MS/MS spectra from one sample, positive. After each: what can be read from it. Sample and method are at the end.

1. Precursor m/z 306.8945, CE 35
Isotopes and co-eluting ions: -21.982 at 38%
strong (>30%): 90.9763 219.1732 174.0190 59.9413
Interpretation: Likely inorganic or metal-containing ion. A better scan would help confirm this. Retention 598 s.

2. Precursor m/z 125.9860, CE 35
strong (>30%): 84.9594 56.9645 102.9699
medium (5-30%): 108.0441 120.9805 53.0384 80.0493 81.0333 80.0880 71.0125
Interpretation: Likely calcium adduct ion: CaC3H4NO2+. Retention 596 s.

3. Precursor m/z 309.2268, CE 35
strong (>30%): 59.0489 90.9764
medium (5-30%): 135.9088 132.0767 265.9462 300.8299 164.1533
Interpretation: Ion formula probably C15H33O6+. A better scan would help confirm this. Much of the strong signal is not assigned to this ion. Retention 596 s.

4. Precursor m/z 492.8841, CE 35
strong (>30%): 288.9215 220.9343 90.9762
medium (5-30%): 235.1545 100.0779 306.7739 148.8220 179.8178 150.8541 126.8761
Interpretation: Likely inorganic or metal-containing ion. Retention 596 s.

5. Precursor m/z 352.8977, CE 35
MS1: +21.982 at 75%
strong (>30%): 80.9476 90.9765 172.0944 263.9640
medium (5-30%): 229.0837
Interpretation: Likely inorganic or metal-containing ion. Retention 597 s.

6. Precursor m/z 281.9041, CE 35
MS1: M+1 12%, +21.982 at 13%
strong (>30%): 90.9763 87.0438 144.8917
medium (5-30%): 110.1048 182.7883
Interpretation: Likely inorganic or metal-containing ion. Retention 597 s.

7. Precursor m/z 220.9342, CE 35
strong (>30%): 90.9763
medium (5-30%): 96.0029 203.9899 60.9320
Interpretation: Likely inorganic or metal-containing ion. Retention 596 s.

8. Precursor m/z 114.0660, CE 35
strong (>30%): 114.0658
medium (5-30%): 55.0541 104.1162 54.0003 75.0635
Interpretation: Ion formula probably C4H8N3O+. Retention 600 s.

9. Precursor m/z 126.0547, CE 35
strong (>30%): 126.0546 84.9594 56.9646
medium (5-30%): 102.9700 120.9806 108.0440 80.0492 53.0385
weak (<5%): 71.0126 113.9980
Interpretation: The ion is C6H8NO2+. A better scan would help confirm this. Much of the strong signal is not assigned to this ion. The spectrum may be mixed. Retention 596 s.

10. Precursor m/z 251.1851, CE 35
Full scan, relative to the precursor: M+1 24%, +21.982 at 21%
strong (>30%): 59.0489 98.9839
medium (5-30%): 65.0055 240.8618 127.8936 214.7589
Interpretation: The ion is C12H27O5+. A better scan would help confirm this. Much of the strong signal is not assigned to this ion. Retention 597 s.

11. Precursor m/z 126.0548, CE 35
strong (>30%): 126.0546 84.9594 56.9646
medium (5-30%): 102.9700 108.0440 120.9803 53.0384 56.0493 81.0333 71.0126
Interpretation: The ion is C6H8NO2+. A better scan would help confirm this. Much of the strong signal is not assigned to this ion. The spectrum may be mixed. Retention 599 s.

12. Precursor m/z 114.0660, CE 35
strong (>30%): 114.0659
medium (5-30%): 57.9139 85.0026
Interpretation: Ion formula probably C4H8N3O+. A better scan would help confirm this. Retention 596 s.

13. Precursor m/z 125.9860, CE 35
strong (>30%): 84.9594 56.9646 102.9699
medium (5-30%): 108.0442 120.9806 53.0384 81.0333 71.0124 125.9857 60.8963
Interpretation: Likely calcium adduct ion: CaC3H4NO2+. Retention 599 s.

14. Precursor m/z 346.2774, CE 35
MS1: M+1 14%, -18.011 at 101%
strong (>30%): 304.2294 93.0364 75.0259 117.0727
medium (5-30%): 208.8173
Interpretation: Mass differences fit C3H6 to 304.2294. Ranked ion formulas (unconfirmed): C19H40NO2S+ 0.41. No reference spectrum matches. Retention 598 s.

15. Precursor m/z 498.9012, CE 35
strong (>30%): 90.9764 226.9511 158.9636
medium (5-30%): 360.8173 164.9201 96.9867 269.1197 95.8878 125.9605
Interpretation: Likely salt cluster ion: C7H3O10F6Na6+. Retention 598 s.

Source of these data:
Instrument: Obitrap ID-X Tribrid
Sample: method: HILIC, positive ESI, metabolomics; run type: blank
Title: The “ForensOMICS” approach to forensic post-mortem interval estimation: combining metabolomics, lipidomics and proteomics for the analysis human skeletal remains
